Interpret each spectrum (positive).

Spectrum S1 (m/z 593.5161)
95.0866 : 5% C7H11+
109.1025 : 8% C8H13+
123.1182 : 5% C9H15+
239.2368 : 5%
245.2269 : 5% C18H29+
263.2370 : 13% C18H31O+
313.2743 : 100% C19H37O3+
314.2781 : 16%
337.2744 : 67% C21H37O3+
338.2778 : 18%
575.5065 : 24% C37H67O4+ (H2O lost)
576.5064 : 12%
-> Best ion formula, uncertain: C37H69O5+. Elutes at 10.6 min.

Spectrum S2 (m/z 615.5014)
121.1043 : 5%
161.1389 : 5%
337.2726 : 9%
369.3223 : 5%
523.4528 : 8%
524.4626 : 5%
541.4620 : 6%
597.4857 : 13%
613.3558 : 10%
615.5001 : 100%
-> Ion formula C39H67O5+; adduct and structure open. A better scan would help confirm this. Elutes at 9.1 min.

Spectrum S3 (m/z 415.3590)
135.0793 : 5%
145.0134 : 5%
148.9750 : 5%
151.0763 : 100% C9H11O2+
152.0797 : 14%
177.0916 : 19% C11H13O2+
191.1066 : 23% C12H15O2+
205.1229 : 8% C13H17O2+
206.1251 : 7%
260.0771 : 6%
293.0880 : 6%
383.3254 : 5%
413.2898 : 5%
-> Best ion formula, uncertain: C28H47O2+. A better scan would help confirm this. Confidence 0.85. Elutes at 10.4 min.
Structure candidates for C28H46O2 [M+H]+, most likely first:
CC(C)=CCCC(C)CCCC(C)CCCC1(C)CCc2cc(O)c(C)c(C)c2O1, p=11%
CC(C)=CCCC(C)CCCC(C)CCCC1(C)CCc2c(C)c(O)cc(C)c2O1, p=5%
none of these, p=84%

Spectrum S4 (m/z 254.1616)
98.0601 : 9% C5H8NO+
125.0716 : 25% C6H9N2O+
167.1191 : 30% C9H15N2O+ (C2H5N3O lost)
194.1293 : 5% C10H16N3O+ (CH4N2O lost)
195.1131 : 100% C10H15N2O2+ (CH5N3 lost)
196.1178 : 7%
254.1577 : 10%
-> [M+H]+ of C11H19N5O2; a weak lead is Verpacamide A, NC(N)=NCCCC1NC(=O)C2CCCN2C1=O or something close to it. Confidence 0.68. Elutes at 0.4 min.
Structure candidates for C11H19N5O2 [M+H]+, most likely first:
Verpacamide A, NC(N)=NCCCC1NC(=O)C2CCCN2C1=O, p=68%
none of these, p=32%

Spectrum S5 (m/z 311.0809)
92.0505 : 15% C6H6N+ (*c1ccc(N)cc1)
108.0452 : 34% C6H6NO+
141.0531 : 4%
154.0611 : 10% C6H8N3O2+ (*Nc1cc(OC)nc(OC)n1)
155.0692 : 7%
156.0117 : 42% C6H6NO2S+ (*S(=O)(=O)c1ccc(N)cc1)
156.0772 : 100% C6H10N3O2+ (*Nc1cc(OC)nc(OC)n1)
157.0793 : 7%
173.0588 : 6%
218.0230 : 9% C6H8N3O4S+ (*S(=O)(=O)Nc1cc(OC)nc(OC)n1)
230.0798 : 5%
245.1035 : 14% C12H13N4O2+ (H2O2S lost)
311.0814 : 23% C12H15N4O4S+ (precursor)
-> Likely Sulfadimethoxine, COc1cc(NS(=O)(=O)c2ccc(N)cc2)nc(OC)n1 (C12H14N4O4S, [M+H]+). Likely class: Benzene and substituted derivatives. Confidence 0.79. Elutes at 4.4 min.
Structure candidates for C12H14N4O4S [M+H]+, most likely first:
Sulfadimethoxine, COc1cc(NS(=O)(=O)c2ccc(N)cc2)nc(OC)n1, p=79%
sulphamoprine, COc1cc(OC)nc(NS(=O)(=O)c2ccc(N)cc2)n1, p=9%
Sulfadoxine, COc1ncnc(NS(=O)(=O)c2ccc(N)cc2)c1OC, p=5%
none of these, p=7%

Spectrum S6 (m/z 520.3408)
86.0973 : 5% C5H12N+
104.1064 : 19% C5H14NO+
124.9991 : 9%
146.9826 : 30%
184.0748 : 100% C5H15NO4P+
185.0762 : 9%
313.2743 : 20% C19H37O3+
337.2758 : 5% C21H37O3+
459.2468 : 16%
460.2611 : 6%
518.3203 : 8%
520.3381 : 24% C26H51NO7P+ (precursor)
-> A weak lead: LPC 18:2, C26H50NO7P, [M+H]+. Confidence 0.54. Elutes at 6.9 min.

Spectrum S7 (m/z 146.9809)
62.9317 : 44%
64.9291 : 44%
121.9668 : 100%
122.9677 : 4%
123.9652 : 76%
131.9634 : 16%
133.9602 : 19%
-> Likely inorganic or metal-containing ion. Confidence 0.80. Elutes at 10.3 min.

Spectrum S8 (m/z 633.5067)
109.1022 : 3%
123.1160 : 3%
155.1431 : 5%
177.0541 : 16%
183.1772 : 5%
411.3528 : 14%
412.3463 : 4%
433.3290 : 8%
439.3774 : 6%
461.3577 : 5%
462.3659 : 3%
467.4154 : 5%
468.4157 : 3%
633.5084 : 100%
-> Ion formula C37H70NaO6+; adduct and structure open. A better scan would help confirm this. Elutes at 9.9 min.

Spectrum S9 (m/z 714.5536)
245.2279 : 5% C18H29+
250.2547 : 12% C17H32N+
262.2536 : 100% C18H32N+
263.2568 : 20%
272.2590 : 6% C16H34NO2+
280.2648 : 13% C18H34NO+
504.4792 : 7% C33H62NO2+
516.4792 : 27% C34H62NO2+
517.4824 : 10%
518.4942 : 7% C34H64NO2+
534.4902 : 20% C34H64NO3+
535.4943 : 6%
575.5059 : 4% C37H67O4+
696.5438 : 7% C40H74NO8+ (H2O lost)
-> A weak lead: HexCer 34:2;O3, C40H75NO9, [M+H]+. Confidence 0.53. Elutes at 10.0 min.

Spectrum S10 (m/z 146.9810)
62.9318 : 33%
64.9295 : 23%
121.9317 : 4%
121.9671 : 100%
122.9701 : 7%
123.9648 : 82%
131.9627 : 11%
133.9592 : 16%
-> Likely inorganic or metal-containing ion. Confidence 0.80. Elutes at 9.8 min.

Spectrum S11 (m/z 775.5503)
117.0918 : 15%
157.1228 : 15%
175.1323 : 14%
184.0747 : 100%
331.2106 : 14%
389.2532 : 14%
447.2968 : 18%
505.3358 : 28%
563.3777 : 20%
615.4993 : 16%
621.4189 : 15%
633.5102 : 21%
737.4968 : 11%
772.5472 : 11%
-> Fragments with one fitting formula: 157.1228 C9H17O2+, 117.0918 C6H13O2+. Elutes at 10.1 min.

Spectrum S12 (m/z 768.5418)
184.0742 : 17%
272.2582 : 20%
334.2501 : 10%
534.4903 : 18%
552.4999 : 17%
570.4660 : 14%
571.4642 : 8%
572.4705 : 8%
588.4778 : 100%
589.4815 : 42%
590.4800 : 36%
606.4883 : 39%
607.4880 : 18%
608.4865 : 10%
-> Neutral losses: C6H10O5 to 606.4883, C6H12O6 to 588.4778. Elutes at 9.3 min.

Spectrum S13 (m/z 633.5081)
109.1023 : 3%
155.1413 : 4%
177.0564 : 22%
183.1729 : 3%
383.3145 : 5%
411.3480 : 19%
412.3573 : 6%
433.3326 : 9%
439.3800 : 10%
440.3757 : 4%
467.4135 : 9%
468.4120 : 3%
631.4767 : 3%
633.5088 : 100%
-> Ion formula C37H70NaO6+; adduct and structure open. A better scan would help confirm this. Elutes at 9.9 min.

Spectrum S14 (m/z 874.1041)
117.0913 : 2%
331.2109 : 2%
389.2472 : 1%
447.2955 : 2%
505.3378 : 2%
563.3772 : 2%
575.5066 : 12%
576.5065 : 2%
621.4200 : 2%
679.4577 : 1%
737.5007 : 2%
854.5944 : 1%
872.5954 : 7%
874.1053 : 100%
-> Fragments with one fitting formula: 117.0913 C6H13O2+. Elutes at 10.8 min.

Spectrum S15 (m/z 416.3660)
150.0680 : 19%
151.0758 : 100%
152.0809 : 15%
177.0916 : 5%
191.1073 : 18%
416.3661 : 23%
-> Ranked ion formulas (unconfirmed): C24H51NO2P+ (score 0.16, explains 77%). Elutes at 10.9 min.

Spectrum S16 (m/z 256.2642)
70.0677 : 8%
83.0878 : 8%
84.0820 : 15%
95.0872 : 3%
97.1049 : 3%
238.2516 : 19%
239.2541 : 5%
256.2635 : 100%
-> Ion formula C16H34NO+; adduct and structure open. A better scan would help confirm this. Elutes at 9.2 min.

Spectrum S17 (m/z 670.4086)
129.1403 : 11%
147.0470 : 7%
187.0757 : 7% C12H11O2+
188.1635 : 11%
205.0865 : 61% C12H13O3+
262.1478 : 11% C18H18N2+•
333.2187 : 35% C19H29N2O3+
334.2231 : 10%
355.0460 : 9% C18H11O8+
537.2923 : 16%
622.0322 : 21%
623.0293 : 9%
652.4177 : 7%
670.4067 : 100% C37H56N3O8+ (precursor)
-> Best ion formula, uncertain: C37H56N3O8+. Confidence 0.59. Elutes at 4.4 min.

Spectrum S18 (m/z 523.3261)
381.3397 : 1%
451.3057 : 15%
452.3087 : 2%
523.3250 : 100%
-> Ion C27H48NaO8+, likely [M+Na]+ of C27H48O8; structure open. A better scan would help confirm this. Confidence 0.72. Elutes at 9.9 min.

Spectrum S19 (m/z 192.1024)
106.0669 : 3%
107.0740 : 17% C7H9N+•
108.0807 : 18% C7H10N+ (C4H4O2 lost)
116.9651 : 3%
123.9681 : 3%
134.0613 : 30% C8H8NO+ (C3H6O lost)
138.0694 : 3%
149.0835 : 22% C9H11NO+•
150.0907 : 50%
151.0953 : 4%
174.0921 : 3% C11H12NO+ (H2O lost)
181.0723 : 4%
192.1025 : 100% C11H14NO2+ (precursor)
-> Ion formula C11H14NO2+; adduct and structure open. Likely class: Pyridines and derivatives. Confidence 1.00. Elutes at 2.8 min.

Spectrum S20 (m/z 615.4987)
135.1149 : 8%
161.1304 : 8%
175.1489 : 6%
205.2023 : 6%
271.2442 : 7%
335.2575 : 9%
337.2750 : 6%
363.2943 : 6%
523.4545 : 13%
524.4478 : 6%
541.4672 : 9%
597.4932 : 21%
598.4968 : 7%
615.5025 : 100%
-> Best ion formula, uncertain: C39H67O5+. Elutes at 9.7 min.

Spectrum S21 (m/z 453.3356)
187.0370 : 100% C9H8NaO3+
188.0400 : 11%
205.0477 : 5%
453.3369 : 14% C28H46NaO3+ (precursor)
-> Best ion formula, uncertain: C28H46NaO3+. Confidence 0.58. Elutes at 10.7 min.
Structure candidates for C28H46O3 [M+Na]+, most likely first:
Cc1c(O)cc2c(c1C=O)OC(C)(CCCC(C)CCCC(C)CCCC(C)C)CC2, p=11%
Cc1cc(O)c(C=O)c2c1OC(C)(CCCC(C)CCCC(C)CCCC(C)C)CC2, p=10%
CC(=O)c1c(O)ccc2c1OC(C)(CCCC(C)CCCC(C)CCCC(C)C)CC2, p=6%
CC(=O)c1cc2c(cc1O)OC(C)(CCCC(C)CCCC(C)CCCC(C)C)CC2, p=4%
none of these, p=69%

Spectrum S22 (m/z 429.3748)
135.0797 : 6%
135.1178 : 8% C10H15+
149.0977 : 15%
163.1128 : 19% C11H15O+
165.0917 : 100% C10H13O2+
166.0959 : 13%
177.0930 : 18%
177.1292 : 8%
191.1073 : 22% C12H15O2+
201.1275 : 8% C14H17O+
205.1219 : 13%
219.1351 : 8%
275.1977 : 7%
429.3708 : 18% C29H49O2+ (precursor)
-> Best ion formula, uncertain: C29H49O2+. Likely class: Prenol lipids. A better scan would help confirm this. Confidence 0.88. Elutes at 10.6 min.
Structure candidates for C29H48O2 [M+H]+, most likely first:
C=C(C)CCCC(C)CCCC(C)CCCC1(C)CCc2c(C)c(O)c(C)c(C)c2O1, p=30%
C=C(C)C(CCC(C)CCCC(C)C)CCC1(C)CCc2c(C)c(O)c(C)c(C)c2O1, p=3%
none of these, p=67%

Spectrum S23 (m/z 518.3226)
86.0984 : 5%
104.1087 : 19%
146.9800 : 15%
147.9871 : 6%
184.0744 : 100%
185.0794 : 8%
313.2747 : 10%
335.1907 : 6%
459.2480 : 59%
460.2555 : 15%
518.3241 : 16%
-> Ion formula C24H50NNaO7P+; adduct and structure open. Elutes at 7.1 min.

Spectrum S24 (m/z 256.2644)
69.0721 : 5%
70.0664 : 12%
83.0875 : 12%
84.0815 : 20% C5H10N+
98.0977 : 11% C6H12N+
238.2536 : 24% C16H32N+ (H2O lost)
239.2601 : 6%
256.2636 : 100% C16H34NO+ (precursor)
-> Ion C16H34NO+, likely [M+H]+ of C16H33NO; structure open. A better scan would help confirm this. Confidence 0.78. Elutes at 9.2 min.

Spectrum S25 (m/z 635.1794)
167.0315 : 11% C6H8NaO4+
329.0847 : 100% C12H18NaO9+
330.0881 : 17%
473.1271 : 11% C18H26NaO13+
635.1769 : 15% C24H36NaO18+ (precursor)
-> Best ion formula, uncertain: C24H36NaO18+. Confidence 0.66. Elutes at 0.5 min.

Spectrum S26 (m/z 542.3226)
86.0973 : 5% C5H12N+
104.1075 : 44% C5H14NO+
146.9824 : 17% C2H5NaO4P+
184.0738 : 63%
337.2047 : 5%
337.2754 : 14% C21H37O3+
473.1975 : 5%
483.2484 : 100% C23H41NaO7P+ (C3H9N lost)
484.2509 : 29%
502.3283 : 5%
542.3201 : 17%
-> Likely the lipid LPC 18:2 (C26H50NO7P, [M+Na]+). Confidence 0.80. Elutes at 6.9 min.

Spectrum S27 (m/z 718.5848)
266.2844 : 15% C18H36N+
272.2585 : 12% C16H34NO2+
284.2960 : 24% C18H38NO+
285.2990 : 5%
520.5094 : 9% C34H66NO2+
538.5208 : 100% C34H68NO3+
539.5243 : 41%
540.5279 : 6%
556.5313 : 28% C34H70NO4+
557.5369 : 11%
-> Likely the lipid HexCer 34:0;O3 (C40H79NO9, [M+H]+). Confidence 0.77. Elutes at 10.5 min.

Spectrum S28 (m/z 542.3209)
95.0894 : 6%
146.9817 : 45% C2H5NaO4P+
184.0737 : 100%
240.1034 : 7% C15H14NO2+
337.2743 : 27% C21H37O3+
338.2745 : 8%
359.1648 : 5%
483.2464 : 22%
484.2540 : 5%
542.3252 : 15% C26H50NNaO7P+ (precursor)
-> Best ion formula, uncertain: C26H50NNaO7P+. Confidence 0.87. Elutes at 6.8 min.

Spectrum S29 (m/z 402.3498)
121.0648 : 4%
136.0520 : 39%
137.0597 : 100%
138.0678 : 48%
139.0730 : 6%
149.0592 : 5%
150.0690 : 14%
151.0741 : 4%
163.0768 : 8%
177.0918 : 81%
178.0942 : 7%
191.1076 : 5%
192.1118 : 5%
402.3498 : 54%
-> Ranked ion formulas (unconfirmed): C23H49NO2P+ (score 0.11, explains 67%). Elutes at 10.6 min.

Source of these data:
Source given for the study: food metagenome
MS platform: maXis
Sample metadata: method: C18 reverse phase UHPLC, ESI positive, Bruker maXis impact HD; extract: ethanol-water (19:1); material: Muffin_NFS; food category: food_source_plant; setting: solid material, frozen
Dataset: GFOP - Food - Beverage - Data set 1
Accession: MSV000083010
